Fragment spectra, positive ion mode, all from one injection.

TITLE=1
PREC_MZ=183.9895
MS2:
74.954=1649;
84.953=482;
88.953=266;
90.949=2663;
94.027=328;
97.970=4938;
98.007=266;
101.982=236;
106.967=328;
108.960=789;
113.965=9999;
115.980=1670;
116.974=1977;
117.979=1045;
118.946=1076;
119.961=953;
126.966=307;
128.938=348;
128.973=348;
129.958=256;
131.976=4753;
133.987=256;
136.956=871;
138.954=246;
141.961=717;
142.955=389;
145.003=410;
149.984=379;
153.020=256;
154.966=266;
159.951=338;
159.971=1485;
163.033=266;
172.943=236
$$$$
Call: Likely inorganic or metal-containing ion. Estimated probability 0.80. Elutes at 593 s.

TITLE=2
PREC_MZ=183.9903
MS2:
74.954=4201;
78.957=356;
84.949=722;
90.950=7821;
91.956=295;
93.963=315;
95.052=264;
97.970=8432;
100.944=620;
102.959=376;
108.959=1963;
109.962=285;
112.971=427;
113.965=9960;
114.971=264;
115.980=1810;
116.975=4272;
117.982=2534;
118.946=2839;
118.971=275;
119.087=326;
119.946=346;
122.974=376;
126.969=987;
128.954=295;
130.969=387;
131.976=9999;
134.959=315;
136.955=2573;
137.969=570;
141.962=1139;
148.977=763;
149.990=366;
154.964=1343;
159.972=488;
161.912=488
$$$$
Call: Likely inorganic or metal-containing ion. Estimated probability 0.80. Elutes at 594 s.

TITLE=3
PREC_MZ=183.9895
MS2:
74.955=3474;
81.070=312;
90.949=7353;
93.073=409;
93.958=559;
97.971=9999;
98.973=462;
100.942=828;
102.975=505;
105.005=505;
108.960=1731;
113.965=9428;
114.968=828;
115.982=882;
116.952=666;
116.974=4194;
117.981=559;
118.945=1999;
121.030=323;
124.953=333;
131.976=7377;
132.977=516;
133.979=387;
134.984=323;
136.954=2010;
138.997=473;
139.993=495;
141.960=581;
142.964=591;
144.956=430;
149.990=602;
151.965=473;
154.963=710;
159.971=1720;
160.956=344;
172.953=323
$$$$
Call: Likely inorganic or metal-containing ion. Estimated probability 0.80. Elutes at 596 s.

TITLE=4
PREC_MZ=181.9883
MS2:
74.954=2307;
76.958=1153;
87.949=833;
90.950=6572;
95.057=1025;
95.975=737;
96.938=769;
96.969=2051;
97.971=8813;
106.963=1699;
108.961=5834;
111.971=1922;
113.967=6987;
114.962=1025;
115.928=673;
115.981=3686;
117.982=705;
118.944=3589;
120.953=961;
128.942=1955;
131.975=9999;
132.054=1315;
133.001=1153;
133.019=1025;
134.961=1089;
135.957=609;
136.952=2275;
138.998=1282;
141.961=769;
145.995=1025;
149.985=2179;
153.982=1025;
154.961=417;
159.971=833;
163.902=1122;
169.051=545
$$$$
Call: Likely inorganic or metal-containing ion. Estimated probability 0.80. Elutes at 597 s.

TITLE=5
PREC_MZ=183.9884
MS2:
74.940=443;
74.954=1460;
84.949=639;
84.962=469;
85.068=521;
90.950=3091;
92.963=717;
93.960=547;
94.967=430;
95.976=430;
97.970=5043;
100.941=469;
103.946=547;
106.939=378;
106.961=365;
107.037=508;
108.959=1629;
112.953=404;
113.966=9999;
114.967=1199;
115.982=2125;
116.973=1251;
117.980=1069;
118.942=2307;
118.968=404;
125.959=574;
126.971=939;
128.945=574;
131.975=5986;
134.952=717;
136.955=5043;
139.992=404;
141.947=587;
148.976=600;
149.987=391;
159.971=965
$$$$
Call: Likely inorganic or metal-containing ion. Estimated probability 0.80. Elutes at 598 s.

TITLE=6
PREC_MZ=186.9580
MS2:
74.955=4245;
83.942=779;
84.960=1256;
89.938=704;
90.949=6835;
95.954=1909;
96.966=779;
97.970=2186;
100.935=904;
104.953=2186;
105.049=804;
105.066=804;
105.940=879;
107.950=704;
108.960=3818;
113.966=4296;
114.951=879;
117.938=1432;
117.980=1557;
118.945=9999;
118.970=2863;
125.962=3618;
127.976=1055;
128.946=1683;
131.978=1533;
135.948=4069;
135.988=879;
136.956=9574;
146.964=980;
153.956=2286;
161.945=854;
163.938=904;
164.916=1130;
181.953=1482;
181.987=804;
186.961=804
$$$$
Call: Likely inorganic or metal-containing ion. Estimated probability 0.80. Elutes at 599 s.

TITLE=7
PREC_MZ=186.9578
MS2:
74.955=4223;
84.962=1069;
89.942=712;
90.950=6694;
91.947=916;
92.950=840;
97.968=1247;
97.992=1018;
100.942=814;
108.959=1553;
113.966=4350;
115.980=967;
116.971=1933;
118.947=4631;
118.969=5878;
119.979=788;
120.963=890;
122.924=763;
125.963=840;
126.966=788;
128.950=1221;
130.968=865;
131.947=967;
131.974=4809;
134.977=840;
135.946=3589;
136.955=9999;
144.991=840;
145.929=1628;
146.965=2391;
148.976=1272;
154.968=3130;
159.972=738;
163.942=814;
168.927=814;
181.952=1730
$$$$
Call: Likely inorganic or metal-containing ion. Estimated probability 0.80. Elutes at 601 s.

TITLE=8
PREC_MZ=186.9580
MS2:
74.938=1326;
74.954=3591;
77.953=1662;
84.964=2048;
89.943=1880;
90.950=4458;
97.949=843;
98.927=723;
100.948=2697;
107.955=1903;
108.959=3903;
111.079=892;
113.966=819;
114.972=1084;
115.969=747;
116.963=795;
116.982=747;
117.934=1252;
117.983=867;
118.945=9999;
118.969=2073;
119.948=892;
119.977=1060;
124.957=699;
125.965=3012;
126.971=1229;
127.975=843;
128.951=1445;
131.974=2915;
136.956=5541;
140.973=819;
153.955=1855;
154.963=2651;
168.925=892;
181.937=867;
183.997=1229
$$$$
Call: Likely inorganic or metal-containing ion. Estimated probability 0.80. Elutes at 602 s.

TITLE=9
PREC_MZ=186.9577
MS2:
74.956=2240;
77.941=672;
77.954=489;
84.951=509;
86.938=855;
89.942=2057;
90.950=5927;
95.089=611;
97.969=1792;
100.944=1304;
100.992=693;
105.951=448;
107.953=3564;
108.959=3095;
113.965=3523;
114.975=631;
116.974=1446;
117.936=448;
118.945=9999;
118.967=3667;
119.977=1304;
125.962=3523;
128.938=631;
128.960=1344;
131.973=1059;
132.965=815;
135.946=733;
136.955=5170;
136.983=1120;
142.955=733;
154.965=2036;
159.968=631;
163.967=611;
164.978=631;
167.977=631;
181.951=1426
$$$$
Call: Likely inorganic or metal-containing ion. A better scan would help confirm this. Estimated probability 0.78. Elutes at 603 s.

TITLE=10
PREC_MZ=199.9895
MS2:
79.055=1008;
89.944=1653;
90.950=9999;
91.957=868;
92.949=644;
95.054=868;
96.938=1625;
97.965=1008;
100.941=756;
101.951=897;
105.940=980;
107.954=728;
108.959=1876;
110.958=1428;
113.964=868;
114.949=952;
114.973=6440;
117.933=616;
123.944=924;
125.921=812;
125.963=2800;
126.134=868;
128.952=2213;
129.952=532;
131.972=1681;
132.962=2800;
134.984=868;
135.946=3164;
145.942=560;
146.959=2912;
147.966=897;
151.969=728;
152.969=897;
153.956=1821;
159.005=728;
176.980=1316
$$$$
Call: Likely inorganic or metal-containing ion. A better scan would help confirm this. Estimated probability 0.78. Elutes at 604 s.

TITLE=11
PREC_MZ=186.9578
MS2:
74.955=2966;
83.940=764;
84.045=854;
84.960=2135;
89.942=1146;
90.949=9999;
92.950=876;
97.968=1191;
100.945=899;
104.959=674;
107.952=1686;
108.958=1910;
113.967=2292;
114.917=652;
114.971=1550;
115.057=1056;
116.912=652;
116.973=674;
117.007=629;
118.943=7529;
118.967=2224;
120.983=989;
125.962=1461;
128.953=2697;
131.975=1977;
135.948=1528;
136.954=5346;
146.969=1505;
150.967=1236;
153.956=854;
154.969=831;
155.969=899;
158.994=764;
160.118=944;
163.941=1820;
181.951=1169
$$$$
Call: Likely inorganic or metal-containing ion. A better scan would help confirm this. Estimated probability 0.78. Elutes at 605 s.

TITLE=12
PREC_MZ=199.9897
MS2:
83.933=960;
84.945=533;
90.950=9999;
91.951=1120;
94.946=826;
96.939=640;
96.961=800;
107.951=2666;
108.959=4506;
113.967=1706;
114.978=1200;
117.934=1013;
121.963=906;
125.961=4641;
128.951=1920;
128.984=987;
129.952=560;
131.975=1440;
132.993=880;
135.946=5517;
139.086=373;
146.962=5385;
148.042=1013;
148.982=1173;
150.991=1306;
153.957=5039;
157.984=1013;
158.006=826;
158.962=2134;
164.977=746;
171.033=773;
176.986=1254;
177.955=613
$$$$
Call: Likely inorganic or metal-containing ion. A better scan would help confirm this. Estimated probability 0.77. Elutes at 605 s.

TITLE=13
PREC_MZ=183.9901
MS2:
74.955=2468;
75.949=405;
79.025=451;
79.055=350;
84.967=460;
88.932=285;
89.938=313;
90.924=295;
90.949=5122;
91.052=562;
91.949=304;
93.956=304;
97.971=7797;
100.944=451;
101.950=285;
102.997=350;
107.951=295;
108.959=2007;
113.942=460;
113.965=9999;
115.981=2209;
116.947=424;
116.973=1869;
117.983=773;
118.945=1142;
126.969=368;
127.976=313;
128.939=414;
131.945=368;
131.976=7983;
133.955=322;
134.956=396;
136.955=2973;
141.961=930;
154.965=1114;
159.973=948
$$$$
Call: Likely inorganic or metal-containing ion. Estimated probability 0.80. Elutes at 606 s.

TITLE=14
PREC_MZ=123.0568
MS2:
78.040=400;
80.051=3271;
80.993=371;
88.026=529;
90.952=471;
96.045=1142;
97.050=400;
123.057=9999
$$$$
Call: Losses from the precursor: HNCO to 80.051. Fragments with one fitting formula: 80.051 C5H6N+. Elutes at 606 s.

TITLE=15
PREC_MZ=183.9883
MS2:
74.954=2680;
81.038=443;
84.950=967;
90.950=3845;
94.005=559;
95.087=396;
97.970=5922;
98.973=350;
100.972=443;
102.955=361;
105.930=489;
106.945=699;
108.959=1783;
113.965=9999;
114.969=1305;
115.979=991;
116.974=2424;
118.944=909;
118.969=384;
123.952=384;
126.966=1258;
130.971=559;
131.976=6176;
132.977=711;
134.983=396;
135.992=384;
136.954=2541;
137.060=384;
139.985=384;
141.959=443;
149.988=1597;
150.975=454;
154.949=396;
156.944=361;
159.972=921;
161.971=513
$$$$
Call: Likely inorganic or metal-containing ion. Estimated probability 0.80. Elutes at 606 s.

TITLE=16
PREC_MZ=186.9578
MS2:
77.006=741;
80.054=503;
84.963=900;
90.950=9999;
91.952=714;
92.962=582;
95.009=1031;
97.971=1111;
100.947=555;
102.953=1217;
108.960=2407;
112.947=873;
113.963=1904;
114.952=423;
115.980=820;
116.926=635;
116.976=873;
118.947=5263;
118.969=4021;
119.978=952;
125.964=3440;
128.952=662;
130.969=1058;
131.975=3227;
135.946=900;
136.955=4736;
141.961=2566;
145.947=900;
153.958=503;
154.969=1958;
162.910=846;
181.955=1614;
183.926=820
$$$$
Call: Likely inorganic or metal-containing ion. Estimated probability 0.80. Elutes at 607 s.

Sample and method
Source: Mus musculus
Acquired on: maXis
Study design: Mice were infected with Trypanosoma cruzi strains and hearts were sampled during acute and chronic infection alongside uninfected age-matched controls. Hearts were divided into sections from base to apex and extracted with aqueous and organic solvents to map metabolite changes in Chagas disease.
Sample metadata: material: heart tissue; health: acute Trypanosoma cruzi infection (Chagas disease)
Data set: Heart sections from Trypanosoma cruzi-infected mice
